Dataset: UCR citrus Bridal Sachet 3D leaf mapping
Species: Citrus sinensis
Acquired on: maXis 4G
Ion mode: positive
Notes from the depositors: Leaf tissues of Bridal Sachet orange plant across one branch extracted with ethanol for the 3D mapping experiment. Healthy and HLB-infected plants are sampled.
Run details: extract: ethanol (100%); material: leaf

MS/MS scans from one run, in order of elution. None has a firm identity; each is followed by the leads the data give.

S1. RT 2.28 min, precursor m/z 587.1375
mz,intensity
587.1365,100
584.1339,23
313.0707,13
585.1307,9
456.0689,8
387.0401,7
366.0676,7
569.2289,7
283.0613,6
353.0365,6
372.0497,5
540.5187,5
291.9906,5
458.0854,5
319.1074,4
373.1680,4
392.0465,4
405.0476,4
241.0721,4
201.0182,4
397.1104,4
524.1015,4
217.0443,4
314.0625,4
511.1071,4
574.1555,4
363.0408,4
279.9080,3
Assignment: Tentative composition C26H28NaO14+. (p = 0.56).
Peak formulas, by exact mass: 405.0476: C18H13O11+ (C8H15NaO3 lost); 353.0365: C11H13O13+; 241.0721: C11H13O6+; 217.0443: C10H10NaO4+
Candidates for C26H28O14 [M+Na]+, with the chance of each: O=c1cc(-c2ccc(O)cc2)oc2c(C3OC(CO)C(O)C(O)C3OC3OC(CO)C(O)C3O)c(O)cc(O)c12 (15%); O=c1c(C2OC(CO)C(O)C(O)C2O)c(-c2ccc(O)cc2)oc2cc(OC3OC(CO)C(O)C3O)cc(O)c12 (3%); other (82%)

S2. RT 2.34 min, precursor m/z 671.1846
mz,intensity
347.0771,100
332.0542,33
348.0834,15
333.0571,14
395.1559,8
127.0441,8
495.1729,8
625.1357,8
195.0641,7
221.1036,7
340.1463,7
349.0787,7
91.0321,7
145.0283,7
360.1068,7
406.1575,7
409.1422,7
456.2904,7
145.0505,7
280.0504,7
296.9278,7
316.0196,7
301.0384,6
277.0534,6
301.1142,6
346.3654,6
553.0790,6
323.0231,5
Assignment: [M+H]+ of C29H34O18; a weak lead is COc1cc(-c2oc3cc(O)c(OC)c(O)c3c(=O)c2OC2OC(CO)C(O)C(O)C2OC2OC(CO)C(O)C(O)C2O)ccc1O or something close to it. (p = 0.51).
Peak formulas, by exact mass: 625.1357: C27H29O17+ (C2H6O lost); 553.0790: C23H21O16+ (C6H14O2 lost); 409.1422: C27H21O4+; 395.1559: C16H27O11+; 347.0771: C17H15O8+; 323.0231: C10H11O12+; 301.1142: C10H21O10+; 301.0384: C8H13O12+; 277.0534: C10H13O9+; 195.0641: C10H11O4+; 145.0505: C6H9O4+; 145.0283: C9H5O2+

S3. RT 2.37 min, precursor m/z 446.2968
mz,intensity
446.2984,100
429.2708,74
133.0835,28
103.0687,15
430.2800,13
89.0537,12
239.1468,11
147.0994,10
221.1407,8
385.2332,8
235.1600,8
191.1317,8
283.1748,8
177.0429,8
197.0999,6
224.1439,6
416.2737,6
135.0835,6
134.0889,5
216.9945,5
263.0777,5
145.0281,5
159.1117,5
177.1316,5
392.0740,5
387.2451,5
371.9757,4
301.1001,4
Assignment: The ion is C19H44NO10+. This scan alone may not settle the call.
